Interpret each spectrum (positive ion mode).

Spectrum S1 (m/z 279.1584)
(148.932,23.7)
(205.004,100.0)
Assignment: Ion formula probably C16H23O4+. Much of the strong signal is not assigned to this ion. Retention time: 24.9 min.

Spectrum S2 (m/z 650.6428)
(266.284,17.4) C18H36N+
(284.295,35.0) C18H38NO+
(302.305,8.1) C18H40NO2+
(366.373,3.1)
(614.623,7.0) C42H80NO+ loss of 2 H2O
(632.634,100.0) C42H82NO2+ loss of H2O
(650.645,5.5) precursor
Assignment: Tentatively the lipid Cer 42:1;O2 (C42H83NO3, [M+H]+). Retention time: 24.7 min.

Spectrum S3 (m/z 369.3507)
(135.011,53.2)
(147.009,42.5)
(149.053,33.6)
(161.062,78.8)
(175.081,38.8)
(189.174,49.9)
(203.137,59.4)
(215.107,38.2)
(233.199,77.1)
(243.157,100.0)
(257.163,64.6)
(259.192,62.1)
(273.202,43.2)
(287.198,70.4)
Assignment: Composition C27H45+; not identified further. This scan alone may not settle the call. Much of the strong signal is not assigned to this ion. Retention time: 25.7 min.

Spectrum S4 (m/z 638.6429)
(266.284,16.9) C18H36N+
(284.294,34.4) C18H38NO+
(302.305,8.1) C18H40NO2+
(354.373,15.6) C23H48NO+
(602.623,6.8) C41H80NO+ loss of 2 H2O
(620.633,100.0) C41H82NO2+ loss of H2O
Assignment: Likely the lipid Cer 41:0;O2 (C41H83NO3, [M+H]+). Retention time: 25.2 min.

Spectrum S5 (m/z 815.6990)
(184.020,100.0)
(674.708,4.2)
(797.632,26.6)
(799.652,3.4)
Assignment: Ion formula probably C47H96N2O6P+. Retention time: 24.8 min.

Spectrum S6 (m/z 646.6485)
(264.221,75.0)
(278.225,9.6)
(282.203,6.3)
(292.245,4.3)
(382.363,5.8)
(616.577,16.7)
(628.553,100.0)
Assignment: Ion formula probably C43H84NO2+. This scan alone may not settle the call. Much of the strong signal is not assigned to this ion. Retention time: 25.6 min.

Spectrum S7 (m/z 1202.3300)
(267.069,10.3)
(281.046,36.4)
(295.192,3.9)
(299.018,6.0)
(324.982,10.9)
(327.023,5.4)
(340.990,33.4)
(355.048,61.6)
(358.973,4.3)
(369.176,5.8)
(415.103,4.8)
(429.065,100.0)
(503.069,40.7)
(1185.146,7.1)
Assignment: Reads as siloxane background ion. This scan alone may not settle the call. Retention time: 25.7 min.

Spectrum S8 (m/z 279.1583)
(149.023,100.0) C8H5O3+
Assignment: Ion C16H23O4+, likely [M+H]+ of C16H22O4; structure open. Class: Benzene and substituted derivatives. Retention time: 25.5 min.
Candidates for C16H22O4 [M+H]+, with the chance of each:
  Dibutyl phthalate, CCCCOC(=O)c1ccccc1C(=O)OCCCC: 0.29
  Diisobutyl phthalate, CC(C)COC(=O)c1ccccc1C(=O)OCC(C)C: 0.06
  Octyl hydrogen phthalate, CCCCCCCCOC(=O)c1ccccc1C(=O)O: 0.06
  not listed: 0.59

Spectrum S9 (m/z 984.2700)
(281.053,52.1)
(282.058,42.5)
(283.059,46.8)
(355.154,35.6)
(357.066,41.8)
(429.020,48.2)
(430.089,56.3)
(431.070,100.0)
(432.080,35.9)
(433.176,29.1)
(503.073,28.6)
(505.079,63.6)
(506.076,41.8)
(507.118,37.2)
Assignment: Reads as siloxane background ion. This scan alone may not settle the call. Retention time: 24.5 min.

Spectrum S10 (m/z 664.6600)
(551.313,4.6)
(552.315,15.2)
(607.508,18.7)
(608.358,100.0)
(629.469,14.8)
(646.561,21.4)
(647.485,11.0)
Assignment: Ion formula probably C43H86NO3+. This scan alone may not settle the call. Much of the strong signal is not assigned to this ion. Retention time: 25.6 min.

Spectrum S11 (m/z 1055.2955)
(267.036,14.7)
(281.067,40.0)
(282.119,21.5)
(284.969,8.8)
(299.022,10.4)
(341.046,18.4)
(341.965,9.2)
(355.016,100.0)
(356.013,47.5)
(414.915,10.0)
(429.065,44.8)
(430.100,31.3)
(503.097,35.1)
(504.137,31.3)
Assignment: Reads as siloxane background ion. This scan alone may not settle the call. Retention time: 25.1 min.

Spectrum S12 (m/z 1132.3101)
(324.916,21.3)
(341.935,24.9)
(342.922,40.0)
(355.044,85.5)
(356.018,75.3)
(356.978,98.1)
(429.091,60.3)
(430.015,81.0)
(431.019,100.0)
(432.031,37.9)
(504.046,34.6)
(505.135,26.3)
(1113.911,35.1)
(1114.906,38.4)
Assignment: Reads as siloxane background ion. This scan alone may not settle the call. Retention time: 25.6 min.

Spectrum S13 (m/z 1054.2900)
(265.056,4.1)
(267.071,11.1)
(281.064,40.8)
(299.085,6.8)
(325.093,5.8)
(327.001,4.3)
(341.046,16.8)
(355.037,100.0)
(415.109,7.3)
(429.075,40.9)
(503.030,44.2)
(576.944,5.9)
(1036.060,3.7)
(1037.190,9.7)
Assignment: Reads as siloxane background ion. This scan alone may not settle the call. Retention time: 25.1 min.

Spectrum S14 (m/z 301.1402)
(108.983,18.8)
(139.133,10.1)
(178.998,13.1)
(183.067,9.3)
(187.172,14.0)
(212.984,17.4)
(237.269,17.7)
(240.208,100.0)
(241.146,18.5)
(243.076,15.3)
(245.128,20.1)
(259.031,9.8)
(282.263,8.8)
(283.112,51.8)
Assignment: Composition C16H22NaO4+; not identified further. Another ion of the same compound would help confirm this. Retention time: 25.1 min.

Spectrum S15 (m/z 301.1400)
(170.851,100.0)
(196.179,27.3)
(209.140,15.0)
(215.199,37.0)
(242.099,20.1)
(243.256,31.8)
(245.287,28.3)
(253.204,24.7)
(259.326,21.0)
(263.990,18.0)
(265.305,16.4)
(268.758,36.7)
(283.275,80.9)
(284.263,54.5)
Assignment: Ion formula probably C16H22NaO4+. This scan alone may not settle the call. Retention time: 25.6 min.

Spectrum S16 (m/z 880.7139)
(184.028,100.0) C8H9O3P+•
(594.567,6.3)
(597.509,3.8)
(819.814,3.3)
(820.593,20.0)
(821.609,12.5)
(862.735,3.9)
Assignment: Ion formula probably C52H99NO7P+. This scan alone may not settle the call. Retention time: 24.8 min.

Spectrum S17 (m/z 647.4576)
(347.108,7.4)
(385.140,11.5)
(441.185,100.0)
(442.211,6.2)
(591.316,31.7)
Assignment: Composition C42H64O3P+; not identified further. This scan alone may not settle the call. Much of the strong signal is not assigned to this ion. Retention time: 24.6 min.

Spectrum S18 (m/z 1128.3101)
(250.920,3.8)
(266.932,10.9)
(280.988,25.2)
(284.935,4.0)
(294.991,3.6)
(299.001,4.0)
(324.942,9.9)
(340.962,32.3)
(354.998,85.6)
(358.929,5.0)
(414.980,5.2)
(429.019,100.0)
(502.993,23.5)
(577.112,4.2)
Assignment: Reads as siloxane background ion. This scan alone may not settle the call. Retention time: 25.4 min.

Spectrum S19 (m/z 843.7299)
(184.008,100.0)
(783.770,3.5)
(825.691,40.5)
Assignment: Ion formula probably C49H100N2O6P+. This scan alone may not settle the call. Retention time: 25.1 min.

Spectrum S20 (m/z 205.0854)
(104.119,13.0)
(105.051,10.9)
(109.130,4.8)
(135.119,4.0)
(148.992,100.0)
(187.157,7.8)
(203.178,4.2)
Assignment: Ion formula probably C12H13O3+. This scan alone may not settle the call. Much of the strong signal is not assigned to this ion. Retention time: 25.3 min.

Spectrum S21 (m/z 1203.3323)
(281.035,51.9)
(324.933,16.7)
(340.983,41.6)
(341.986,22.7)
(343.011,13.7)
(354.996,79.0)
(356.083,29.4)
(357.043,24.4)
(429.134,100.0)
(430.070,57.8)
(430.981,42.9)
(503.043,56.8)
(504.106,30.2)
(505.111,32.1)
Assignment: Reads as siloxane background ion. This scan alone may not settle the call. Retention time: 25.7 min.

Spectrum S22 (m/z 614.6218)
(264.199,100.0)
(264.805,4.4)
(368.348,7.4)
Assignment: Composition C42H80NO+; not identified further. This scan alone may not settle the call. Much of the strong signal is not assigned to this ion. Retention time: 25.3 min.

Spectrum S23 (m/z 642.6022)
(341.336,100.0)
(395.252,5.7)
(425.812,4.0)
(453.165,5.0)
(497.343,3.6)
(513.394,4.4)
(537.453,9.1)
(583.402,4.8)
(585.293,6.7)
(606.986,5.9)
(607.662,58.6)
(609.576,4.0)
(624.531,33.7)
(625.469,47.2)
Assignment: Ion formula probably C39H80NO5+. Much of the strong signal is not assigned to this ion. Retention time: 25.0 min.

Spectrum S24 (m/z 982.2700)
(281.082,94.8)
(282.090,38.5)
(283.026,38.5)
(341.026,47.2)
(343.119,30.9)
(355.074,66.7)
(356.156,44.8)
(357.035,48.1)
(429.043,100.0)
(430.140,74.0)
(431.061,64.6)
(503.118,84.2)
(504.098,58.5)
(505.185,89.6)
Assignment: Reads as siloxane background ion. This scan alone may not settle the call. Retention time: 24.6 min.

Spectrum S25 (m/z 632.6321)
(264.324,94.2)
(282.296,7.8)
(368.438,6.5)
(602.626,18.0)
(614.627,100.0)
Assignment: Composition C42H82NO2+; not identified further. This scan alone may not settle the call. Retention time: 25.2 min.

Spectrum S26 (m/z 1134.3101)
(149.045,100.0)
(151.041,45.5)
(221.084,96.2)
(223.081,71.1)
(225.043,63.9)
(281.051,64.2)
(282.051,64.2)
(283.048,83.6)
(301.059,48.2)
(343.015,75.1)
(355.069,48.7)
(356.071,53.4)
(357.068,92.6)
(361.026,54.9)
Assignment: Small ions: 149.045 C5H9O5+. Retention time: 25.4 min.

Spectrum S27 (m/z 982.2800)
(280.947,100.0)
(281.964,39.1)
(282.968,39.2)
(298.942,21.7)
(340.927,42.1)
(354.977,52.1) C9H7O15+
(355.993,27.3) C5H10NO17+
(356.973,27.4)
(428.974,97.6)
(430.002,63.9) C15H10O15+•
(430.971,75.7)
(502.966,61.3) C12H9NO21+•
(503.996,45.9) C9H14NO23+
(504.965,66.2)
Assignment: Ion formula probably C43H52NO25+. This scan alone may not settle the call. Retention time: 24.5 min.

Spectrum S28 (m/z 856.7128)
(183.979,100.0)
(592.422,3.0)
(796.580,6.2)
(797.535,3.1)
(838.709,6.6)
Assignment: Ion C50H99NO7P+, likely [M+H]+ of C50H98NO7P; structure open. This scan alone may not settle the call. Retention time: 24.7 min.

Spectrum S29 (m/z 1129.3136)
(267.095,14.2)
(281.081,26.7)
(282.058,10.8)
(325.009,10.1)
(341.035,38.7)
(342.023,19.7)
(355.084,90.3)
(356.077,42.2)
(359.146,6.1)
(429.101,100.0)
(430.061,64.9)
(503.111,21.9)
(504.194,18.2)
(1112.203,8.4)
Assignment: Reads as siloxane background ion. This scan alone may not settle the call. Retention time: 25.3 min.

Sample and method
Organism or sample type: Homo sapiens
Mass spectrometer: LTQ Velos ETD
Clinical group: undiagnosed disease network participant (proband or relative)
Material: blood plasma
Method: LC-MS/MS lipidomics, positive mode
Dataset: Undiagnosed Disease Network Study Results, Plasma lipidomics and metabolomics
